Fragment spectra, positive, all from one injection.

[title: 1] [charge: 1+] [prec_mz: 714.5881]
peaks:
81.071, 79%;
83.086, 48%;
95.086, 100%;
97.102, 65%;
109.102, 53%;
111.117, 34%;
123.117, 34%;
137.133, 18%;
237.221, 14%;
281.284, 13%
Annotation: [M+NH4]+ of C41H76O8; a weak lead is 2,3-diacetyloxypropyl 12-hexadecanoyloxyoctadecanoate, CCCCCCCCCCCCCCCC(=O)OC(CCCCCC)CCCCCCCCCCC(=O)OCC(COC(C)=O)OC(C)=O or something close to it. Retention time: 6.8 min.
Fragment ions: 281.284 C19H37O+; 237.221 C16H29O+; 137.133 C10H17+; 111.117 C8H15+; 109.102 C8H13+; 97.102 C7H13+; 95.086 C7H11+; 83.086 C6H11+; 81.071 C6H9+

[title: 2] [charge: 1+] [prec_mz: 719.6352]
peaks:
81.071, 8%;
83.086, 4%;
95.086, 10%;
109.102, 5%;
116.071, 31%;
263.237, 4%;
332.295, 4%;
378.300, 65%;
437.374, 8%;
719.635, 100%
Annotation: Low-mass fragments fit 116.071 C5H10NO2+, 109.102 C8H13+, 95.086 C7H11+, 83.086 C6H11+, 81.071 C6H9+. Retention time: 6.8 min.

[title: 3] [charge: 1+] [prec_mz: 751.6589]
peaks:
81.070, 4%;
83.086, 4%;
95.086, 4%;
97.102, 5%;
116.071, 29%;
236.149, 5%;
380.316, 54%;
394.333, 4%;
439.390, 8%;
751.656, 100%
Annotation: Low-mass fragments fit 116.071 C5H10NO2+, 97.102 C7H13+, 95.086 C7H11+, 83.086 C6H11+, 81.070 C6H9+. Retention time: 6.8 min.

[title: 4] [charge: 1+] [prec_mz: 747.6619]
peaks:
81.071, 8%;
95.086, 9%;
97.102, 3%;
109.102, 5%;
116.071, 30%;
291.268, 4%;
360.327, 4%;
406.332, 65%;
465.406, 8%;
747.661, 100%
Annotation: Ranked ion formulas (unconfirmed): C46H87N2O5+ (score 0.22, explains 88%). Low-mass fragments fit 116.071 C5H10NO2+, 109.102 C8H13+, 97.102 C7H13+, 95.086 C7H11+, 81.071 C6H9+. Retention time: 6.8 min.

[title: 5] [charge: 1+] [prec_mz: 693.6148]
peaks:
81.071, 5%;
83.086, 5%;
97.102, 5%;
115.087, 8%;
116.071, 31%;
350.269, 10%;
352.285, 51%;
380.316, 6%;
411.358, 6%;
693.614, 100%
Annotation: Ranked ion formulas (unconfirmed): C42H81N2O5+ (score 0.31, explains 100%). Low-mass fragments fit 116.071 C5H10NO2+, 115.087 C5H11N2O+, 97.102 C7H13+, 83.086 C6H11+, 81.071 C6H9+. Retention time: 6.8 min.

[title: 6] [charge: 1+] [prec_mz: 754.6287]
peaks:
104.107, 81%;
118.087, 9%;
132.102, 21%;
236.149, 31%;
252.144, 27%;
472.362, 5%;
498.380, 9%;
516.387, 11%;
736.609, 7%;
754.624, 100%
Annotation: Ranked ion formulas (unconfirmed): C43H84N3O7+ (score 0.12, explains 67%). Low-mass fragments fit 132.102 C6H14NO2+, 118.087 C5H12NO2+, 104.107 C5H14NO+. Retention time: 6.8 min.

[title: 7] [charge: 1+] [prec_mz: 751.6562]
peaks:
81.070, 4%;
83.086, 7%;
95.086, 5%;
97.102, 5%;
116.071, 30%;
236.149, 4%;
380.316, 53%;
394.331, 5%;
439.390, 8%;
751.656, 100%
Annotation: Ranked ion formulas (unconfirmed): C45H87N2O6+ (score 0.39, explains 97%). Low-mass fragments fit 116.071 C5H10NO2+, 97.102 C7H13+, 95.086 C7H11+, 83.086 C6H11+, 81.070 C6H9+. Retention time: 6.9 min.

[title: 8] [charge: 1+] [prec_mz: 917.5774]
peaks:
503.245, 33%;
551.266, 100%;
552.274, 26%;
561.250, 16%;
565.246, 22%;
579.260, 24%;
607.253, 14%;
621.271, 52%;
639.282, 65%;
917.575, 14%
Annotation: Ion formula probably C56H77N4O7+. Retention time: 6.9 min.
Ranked candidates for C56H76N4O7 [M+H]+: C=Cc1c(C)c2cc3nc(c4c5nc(cc6[nH]c(cc1[nH]2)c(C)c6CC)C(C)=C5C(=O)OC4(OC)C(=O)OC)C(CCC(=O)OCC=C(C)CCCC(C)CCCC(C)CCCC(C)C)C3C, p=18%; C=Cc1c2[nH]c(c1C)C=C1N=C(C(=C(O)C(=O)OC)C3=NC(=CC4=NC(=C2)C(C)=C4CC)C(C)=C3C(=O)OC)C(CCC(=O)OCC=C(C)CCCC(C)CCCC(C)CCCC(C)C)C1C, p=4%; something else, p=78%
Fragment ions: 917.575 C56H77N4O7+ (precursor); 639.282 C36H39N4O7+; 621.271 C36H37N4O6+; 579.260 C34H35N4O5+; 565.246 C33H33N4O5+; 561.250 C34H33N4O4+; 551.266 C33H35N4O4+

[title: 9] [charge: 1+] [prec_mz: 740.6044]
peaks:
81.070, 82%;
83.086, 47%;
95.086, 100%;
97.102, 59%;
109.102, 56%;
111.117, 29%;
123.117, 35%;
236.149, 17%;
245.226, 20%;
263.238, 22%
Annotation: Ranked ion formulas (unconfirmed): C43H82NO8+ (score 0.45, explains 100%). Low-mass fragments fit 111.117 C8H15+, 109.102 C8H13+, 97.102 C7H13+, 95.086 C7H11+, 83.086 C6H11+, 81.070 C6H9+. Retention time: 6.9 min.

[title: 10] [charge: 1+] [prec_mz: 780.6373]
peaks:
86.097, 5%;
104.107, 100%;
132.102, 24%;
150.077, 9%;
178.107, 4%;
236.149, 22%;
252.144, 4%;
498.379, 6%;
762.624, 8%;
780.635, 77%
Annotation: Ion formula probably C46H86NO8+. This scan alone may not settle the call. Retention time: 6.9 min.
Fragment ions: 780.635 C46H86NO8+ (precursor); 762.624 C46H84NO7+; 498.379 C28H52NO6+; 252.144 C10H22NO6+; 236.149 C10H22NO5+; 178.107 C7H16NO4+; 132.102 C6H14NO2+; 104.107 C5H14NO+; 86.097 C5H12N+

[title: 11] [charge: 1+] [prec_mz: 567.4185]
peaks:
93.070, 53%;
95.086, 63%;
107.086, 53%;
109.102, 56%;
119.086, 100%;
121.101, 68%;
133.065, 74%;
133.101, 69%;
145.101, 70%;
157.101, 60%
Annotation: [M+H]+ of C40H54O2; a weak lead is 4'-hydroxyechinenone, CC(C=CC=C(C)C=CC1=C(C)C(=O)CCC1(C)C)=CC=CC=C(C)C=CC=C(C)C=CC1=C(C)C(O)CCC1(C)C or something close to it. Class: Prenol lipids. Retention time: 6.9 min.
Ranked candidates for C40H54O2 [M+H]+: 3'-Hydroxyechinenone, CC(C=CC=C(C)C=CC1=C(C)CC(O)CC1(C)C)=CC=CC=C(C)C=CC=C(C)C=CC1=C(C)C(=O)CCC1(C)C, p=17%; 4'-hydroxyechinenone, CC(C=CC=C(C)C=CC1=C(C)C(=O)CCC1(C)C)=CC=CC=C(C)C=CC=C(C)C=CC1=C(C)C(O)CCC1(C)C, p=10%; CC(C=CC=C(C)C=CC1=C(C)C(=O)CCC1(C)C)=CC=CC=C(C)C=CC=C(C)C=CC1=C(C)CCC(O)C1(C)C, p=4%; something else, p=69%
Fragment ions: 157.101 C12H13+; 145.101 C11H13+; 133.101 C10H13+; 133.065 C9H9O+; 119.086 C9H11+; 109.102 C8H13+; 107.086 C8H11+; 95.086 C7H11+; 93.070 C7H9+

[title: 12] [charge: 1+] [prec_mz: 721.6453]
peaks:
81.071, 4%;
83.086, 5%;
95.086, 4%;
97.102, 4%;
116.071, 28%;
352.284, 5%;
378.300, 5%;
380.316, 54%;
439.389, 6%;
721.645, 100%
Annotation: Ranked ion formulas (unconfirmed): C44H85N2O5+ (score 0.62, explains 97%). If C44H85N2O5+: fragment formulas: 439.389 C26H51N2O3+, 380.316 C23H42NO3+, 378.300 C23H40NO3+, 352.284 C21H38NO3+, 116.071 C5H10NO2+, 97.102 C7H13+, 95.086 C7H11+, 83.086 C6H11+, 81.071 C6H9+. Retention time: 6.9 min.

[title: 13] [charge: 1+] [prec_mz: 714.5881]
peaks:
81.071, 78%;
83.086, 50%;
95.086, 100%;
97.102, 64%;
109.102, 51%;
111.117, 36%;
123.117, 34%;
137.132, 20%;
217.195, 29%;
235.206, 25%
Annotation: [M+NH4]+ of C41H76O8; a weak lead is 2,3-diacetyloxypropyl 12-hexadecanoyloxyoctadecanoate, CCCCCCCCCCCCCCCC(=O)OC(CCCCCC)CCCCCCCCCCC(=O)OCC(COC(C)=O)OC(C)=O or something close to it. Retention time: 6.9 min.
Fragment ions: 235.206 C16H27O+; 217.195 C16H25+; 137.132 C10H17+; 111.117 C8H15+; 109.102 C8H13+; 97.102 C7H13+; 95.086 C7H11+; 83.086 C6H11+; 81.071 C6H9+

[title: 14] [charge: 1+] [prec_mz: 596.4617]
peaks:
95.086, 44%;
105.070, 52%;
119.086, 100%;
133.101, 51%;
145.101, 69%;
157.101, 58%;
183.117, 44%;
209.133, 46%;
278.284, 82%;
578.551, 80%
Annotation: Low-mass fragments fit 157.101 C12H13+, 145.101 C11H13+, 133.101 C10H13+, 119.086 C9H11+, 105.070 C8H9+, 95.086 C7H11+. Retention time: 6.9 min.

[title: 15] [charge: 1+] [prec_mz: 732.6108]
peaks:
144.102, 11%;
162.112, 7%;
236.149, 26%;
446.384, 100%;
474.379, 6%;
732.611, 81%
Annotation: Ranked ion formulas (unconfirmed): C45H82NO6+ (score 0.26, explains 72%). Low-mass fragments fit 162.112 C7H16NO3+, 144.102 C7H14NO2+. Retention time: 6.9 min.

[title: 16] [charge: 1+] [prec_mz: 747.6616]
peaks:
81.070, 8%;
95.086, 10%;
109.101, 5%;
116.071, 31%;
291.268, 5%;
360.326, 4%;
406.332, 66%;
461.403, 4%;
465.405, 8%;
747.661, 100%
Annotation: Ranked ion formulas (unconfirmed): C46H87N2O5+ (score 0.29, explains 93%). Low-mass fragments fit 116.071 C5H10NO2+, 109.101 C8H13+, 95.086 C7H11+, 81.070 C6H9+. Retention time: 6.9 min.

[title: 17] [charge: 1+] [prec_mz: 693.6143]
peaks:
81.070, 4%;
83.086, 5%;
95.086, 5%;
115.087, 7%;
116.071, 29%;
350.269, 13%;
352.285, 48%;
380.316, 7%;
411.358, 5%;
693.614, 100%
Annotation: Ranked ion formulas (unconfirmed): C42H81N2O5+ (score 0.47, explains 100%). Low-mass fragments fit 116.071 C5H10NO2+, 115.087 C5H11N2O+, 95.086 C7H11+, 83.086 C6H11+, 81.070 C6H9+. Retention time: 6.9 min.

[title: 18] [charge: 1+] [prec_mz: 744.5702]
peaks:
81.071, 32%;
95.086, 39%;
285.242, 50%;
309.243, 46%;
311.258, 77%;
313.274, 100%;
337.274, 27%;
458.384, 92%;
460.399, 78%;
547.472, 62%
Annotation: Low-mass fragments fit 95.086 C7H11+, 81.071 C6H9+. Retention time: 6.9 min.

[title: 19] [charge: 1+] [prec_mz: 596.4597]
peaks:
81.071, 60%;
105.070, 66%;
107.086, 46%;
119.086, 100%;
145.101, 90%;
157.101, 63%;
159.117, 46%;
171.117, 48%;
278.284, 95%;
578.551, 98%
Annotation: Low-mass fragments fit 171.117 C13H15+, 159.117 C12H15+, 157.101 C12H13+, 145.101 C11H13+, 119.086 C9H11+, 107.086 C8H11+, 105.070 C8H9+, 81.071 C6H9+. Retention time: 6.9 min.

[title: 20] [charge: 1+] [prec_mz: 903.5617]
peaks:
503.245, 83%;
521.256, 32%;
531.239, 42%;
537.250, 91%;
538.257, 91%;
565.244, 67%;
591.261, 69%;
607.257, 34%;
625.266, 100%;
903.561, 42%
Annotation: [M+H]+ of C55H74N4O7; a weak lead is C=Cc1c(C)c2cc3nc(c4c5nc(cc6[nH]c(cc1[nH]2)c(C)c6CC)C(C)=C5C(=O)OC4(O)C(=O)OC)C(CCC(=O)OCC=C(C)CCCC(C)CCCC(C)CCCC(C)C)C3C or something close to it. Retention time: 6.9 min.
Ranked candidates for C55H74N4O7 [M+H]+: C=Cc1c(C)c2cc3nc(c4c5nc(cc6[nH]c(cc1[nH]2)c(C)c6CC)C(C)=C5C(=O)OC4(O)C(=O)OC)C(CCC(=O)OCC=C(C)CCCC(C)CCCC(C)CCCC(C)C)C3C, p=59%; something else, p=41%
Fragment ions: 903.561 C55H75N4O7+ (precursor); 625.266 C35H37N4O7+; 607.257 C35H35N4O6+; 591.261 C35H35N4O5+; 565.244 C33H33N4O5+; 538.257 C29H36N3O7+; 537.250 C32H33N4O4+

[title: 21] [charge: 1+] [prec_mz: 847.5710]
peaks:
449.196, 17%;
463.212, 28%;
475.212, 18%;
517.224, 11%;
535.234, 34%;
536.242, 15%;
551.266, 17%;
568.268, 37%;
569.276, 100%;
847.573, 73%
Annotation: [M+H]+ of C53H74N4O5; a weak lead is COC(=O)C1C(=O)c2c3[nH]c(c2C)C=c2[nH]c(c(C)c2C)=Cc2[nH]c(c(C)c2C)C=C2NC(=C31)C(CCC(=O)OCC=C(C)CCCC(C)CCCC(C)CCCC(C)C)C2C or something close to it. Retention time: 7.0 min.
Fragment ions: 847.573 C53H75N4O5+ (precursor); 569.276 C33H37N4O5+; 568.268 C33H36N4O5+•; 551.266 C33H35N4O4+; 535.234 C32H31N4O4+; 475.212 C27H29N3O5+•; 463.212 C29H27N4O2+; 449.196 C25H27N3O5+•

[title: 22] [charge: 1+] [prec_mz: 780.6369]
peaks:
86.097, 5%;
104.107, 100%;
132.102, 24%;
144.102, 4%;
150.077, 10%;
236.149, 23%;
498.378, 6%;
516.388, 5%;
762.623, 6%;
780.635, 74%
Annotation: C46H86NO8+; most likely C46H85NO8 as [M+H]+. No structure assigned. Retention time: 7.0 min.
Fragment ions: 780.635 C46H86NO8+ (precursor); 498.378 C28H52NO6+; 236.149 C10H22NO5+; 144.102 C7H14NO2+; 132.102 C6H14NO2+; 104.107 C5H14NO+; 86.097 C5H12N+

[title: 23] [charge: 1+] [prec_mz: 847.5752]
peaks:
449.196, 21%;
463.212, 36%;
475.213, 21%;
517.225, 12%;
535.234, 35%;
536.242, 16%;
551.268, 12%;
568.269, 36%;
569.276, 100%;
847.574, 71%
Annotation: [M+H]+ of C53H74N4O5; a weak lead is COC(=O)C1C(=O)c2c3[nH]c(c2C)C=c2[nH]c(c(C)c2C)=Cc2[nH]c(c(C)c2C)C=C2NC(=C31)C(CCC(=O)OCC=C(C)CCCC(C)CCCC(C)CCCC(C)C)C2C or something close to it. Retention time: 7.0 min.
Fragment ions: 847.574 C53H75N4O5+ (precursor); 569.276 C33H37N4O5+; 568.269 C33H36N4O5+•; 535.234 C32H31N4O4+; 517.225 C34H31NO4+•; 475.213 C30H27N4O2+; 463.212 C29H27N4O2+; 449.196 C25H27N3O5+•

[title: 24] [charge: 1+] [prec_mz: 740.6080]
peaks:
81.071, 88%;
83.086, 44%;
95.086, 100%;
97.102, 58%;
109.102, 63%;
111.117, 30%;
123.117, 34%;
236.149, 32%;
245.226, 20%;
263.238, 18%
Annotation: Low-mass fragments fit 111.117 C8H15+, 109.102 C8H13+, 97.102 C7H13+, 95.086 C7H11+, 83.086 C6H11+, 81.071 C6H9+. Retention time: 7.0 min.

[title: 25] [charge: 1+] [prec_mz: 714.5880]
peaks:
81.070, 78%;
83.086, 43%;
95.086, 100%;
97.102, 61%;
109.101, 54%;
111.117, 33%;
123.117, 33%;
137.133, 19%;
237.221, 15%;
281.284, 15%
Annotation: [M+NH4]+ of C41H76O8; a weak lead is 2,3-diacetyloxypropyl 12-hexadecanoyloxyoctadecanoate, CCCCCCCCCCCCCCCC(=O)OC(CCCCCC)CCCCCCCCCCC(=O)OCC(COC(C)=O)OC(C)=O or something close to it. Retention time: 7.0 min.
Fragment ions: 281.284 C19H37O+; 237.221 C16H29O+; 137.133 C10H17+; 111.117 C8H15+; 109.101 C8H13+; 97.102 C7H13+; 95.086 C7H11+; 83.086 C6H11+; 81.070 C6H9+

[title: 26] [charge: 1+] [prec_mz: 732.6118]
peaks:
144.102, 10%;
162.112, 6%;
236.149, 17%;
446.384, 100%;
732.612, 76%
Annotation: Ranked ion formulas (unconfirmed): C45H82NO6+ (score 0.69, explains 86%). If C45H82NO6+: main product ions: 446.384 C25H52NO5+, 236.149 C10H22NO5+, 162.112 C7H16NO3+. Retention time: 7.0 min.

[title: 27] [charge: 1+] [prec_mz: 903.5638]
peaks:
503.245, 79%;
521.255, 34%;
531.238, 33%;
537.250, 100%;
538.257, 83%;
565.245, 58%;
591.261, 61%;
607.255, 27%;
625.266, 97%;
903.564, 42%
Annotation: [M+H]+ of C55H74N4O7; a weak lead is C=Cc1c(C)c2cc3nc(c4c5nc(cc6[nH]c(cc1[nH]2)c(C)c6CC)C(C)=C5C(=O)OC4(O)C(=O)OC)C(CCC(=O)OCC=C(C)CCCC(C)CCCC(C)CCCC(C)C)C3C or something close to it. Retention time: 7.0 min.
Ranked candidates for C55H74N4O7 [M+H]+: C=Cc1c(C)c2cc3nc(c4c5nc(cc6[nH]c(cc1[nH]2)c(C)c6CC)C(C)=C5C(=O)OC4(O)C(=O)OC)C(CCC(=O)OCC=C(C)CCCC(C)CCCC(C)CCCC(C)C)C3C, p=59%; something else, p=41%
Fragment ions: 903.564 C55H75N4O7+ (precursor); 625.266 C35H37N4O7+; 607.255 C35H35N4O6+; 591.261 C35H35N4O5+; 565.245 C33H33N4O5+; 538.257 C29H36N3O7+; 537.250 C32H33N4O4+

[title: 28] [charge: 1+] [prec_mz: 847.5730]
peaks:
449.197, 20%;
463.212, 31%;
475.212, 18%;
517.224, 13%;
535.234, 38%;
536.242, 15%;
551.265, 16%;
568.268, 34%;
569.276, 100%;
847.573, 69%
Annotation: [M+H]+ of C53H74N4O5; a weak lead is COC(=O)C1C(=O)c2c3[nH]c(c2C)C=c2[nH]c(c(C)c2C)=Cc2[nH]c(c(C)c2C)C=C2NC(=C31)C(CCC(=O)OCC=C(C)CCCC(C)CCCC(C)CCCC(C)C)C2C or something close to it. Retention time: 7.0 min.
Fragment ions: 847.573 C53H75N4O5+ (precursor); 569.276 C33H37N4O5+; 568.268 C33H36N4O5+•; 551.265 C33H35N4O4+; 536.242 C32H32N4O4+•; 535.234 C32H31N4O4+; 517.224 C34H31NO4+•; 475.212 C30H27N4O2+; 463.212 C29H27N4O2+; 449.197 C28H25N4O2+

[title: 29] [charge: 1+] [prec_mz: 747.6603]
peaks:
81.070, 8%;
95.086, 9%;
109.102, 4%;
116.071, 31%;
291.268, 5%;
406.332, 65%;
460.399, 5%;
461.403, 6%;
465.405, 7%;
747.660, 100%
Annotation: Ranked ion formulas (unconfirmed): C46H87N2O5+ (score 0.65, explains 95%). If C46H87N2O5+: main product ions: 465.405 C28H53N2O3+, 460.399 C26H54NO5+, 406.332 C25H44NO3+, 291.268 C20H35O+, 116.071 C5H10NO2+, 109.102 C8H13+, 95.086 C7H11+, 81.070 C6H9+. Retention time: 7.0 min.

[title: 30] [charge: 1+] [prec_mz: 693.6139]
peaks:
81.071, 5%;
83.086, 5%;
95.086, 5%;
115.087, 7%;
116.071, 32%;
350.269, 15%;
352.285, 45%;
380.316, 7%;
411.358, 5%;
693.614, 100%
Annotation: Ranked ion formulas (unconfirmed): C42H81N2O5+ (score 0.76, explains 100%). If C42H81N2O5+: assigned ions: 411.358 C24H47N2O3+, 380.316 C23H42NO3+, 352.285 C21H38NO3+, 350.269 C21H36NO3+, 116.071 C5H10NO2+, 115.087 C5H11N2O+, 95.086 C7H11+, 83.086 C6H11+, 81.071 C6H9+. Retention time: 7.0 min.

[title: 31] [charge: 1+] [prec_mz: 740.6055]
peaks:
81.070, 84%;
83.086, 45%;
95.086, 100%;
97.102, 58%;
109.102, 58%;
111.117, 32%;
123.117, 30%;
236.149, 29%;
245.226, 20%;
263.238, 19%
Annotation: Ranked ion formulas (unconfirmed): C43H82NO8+ (score 0.23, explains 97%). Low-mass fragments fit 111.117 C8H15+, 109.102 C8H13+, 97.102 C7H13+, 95.086 C7H11+, 83.086 C6H11+, 81.070 C6H9+. Retention time: 7.0 min.

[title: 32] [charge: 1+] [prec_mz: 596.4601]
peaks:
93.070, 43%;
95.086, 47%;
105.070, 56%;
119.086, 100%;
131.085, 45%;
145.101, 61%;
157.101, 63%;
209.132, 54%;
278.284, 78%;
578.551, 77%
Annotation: Low-mass fragments fit 157.101 C12H13+, 145.101 C11H13+, 131.085 C10H11+, 119.086 C9H11+, 105.070 C8H9+, 95.086 C7H11+, 93.070 C7H9+. Retention time: 7.0 min.

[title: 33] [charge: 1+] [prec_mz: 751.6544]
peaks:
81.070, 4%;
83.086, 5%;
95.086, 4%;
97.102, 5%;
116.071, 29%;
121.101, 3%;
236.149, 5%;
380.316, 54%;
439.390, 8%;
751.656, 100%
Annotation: Ranked ion formulas (unconfirmed): C45H87N2O6+ (score 0.33, explains 86%). Low-mass fragments fit 116.071 C5H10NO2+, 97.102 C7H13+, 95.086 C7H11+, 83.086 C6H11+, 81.070 C6H9+. Retention time: 7.1 min.

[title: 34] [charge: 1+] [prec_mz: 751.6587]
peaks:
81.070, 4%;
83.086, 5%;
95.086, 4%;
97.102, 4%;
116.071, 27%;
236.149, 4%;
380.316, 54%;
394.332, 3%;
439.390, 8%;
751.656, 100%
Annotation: Low-mass fragments fit 116.071 C5H10NO2+, 97.102 C7H13+, 95.086 C7H11+, 83.086 C6H11+, 81.070 C6H9+. Retention time: 7.1 min.

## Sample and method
Mass spectrometer: Q Exactive
Run details: run type: blank
Data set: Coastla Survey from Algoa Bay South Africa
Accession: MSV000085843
